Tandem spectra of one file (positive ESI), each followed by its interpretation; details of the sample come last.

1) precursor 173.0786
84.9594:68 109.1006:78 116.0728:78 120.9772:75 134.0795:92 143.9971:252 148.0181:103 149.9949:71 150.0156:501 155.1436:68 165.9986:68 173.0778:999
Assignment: Formula: undetermined. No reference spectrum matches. It comes off at 1.5 min.

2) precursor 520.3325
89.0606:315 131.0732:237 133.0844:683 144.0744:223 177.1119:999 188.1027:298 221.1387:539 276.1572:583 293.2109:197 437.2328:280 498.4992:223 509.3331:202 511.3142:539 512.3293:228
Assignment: Ion formula probably C22H50NO12+. It comes off at 6.9 min.

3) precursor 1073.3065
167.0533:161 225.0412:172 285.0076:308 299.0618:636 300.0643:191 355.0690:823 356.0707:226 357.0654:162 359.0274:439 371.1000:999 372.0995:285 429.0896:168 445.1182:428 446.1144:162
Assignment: Likely siloxane background ion. It comes off at 11.8 min.

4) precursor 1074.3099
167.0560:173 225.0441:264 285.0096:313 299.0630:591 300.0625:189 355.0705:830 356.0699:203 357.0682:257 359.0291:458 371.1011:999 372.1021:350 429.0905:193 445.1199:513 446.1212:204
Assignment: Likely siloxane background ion. It comes off at 12.4 min.

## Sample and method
MS platform: maXis 4G
Run type: blank
Data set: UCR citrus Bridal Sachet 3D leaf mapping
Keywords: citrus, orange, HLB, greening, leaf
MassIVE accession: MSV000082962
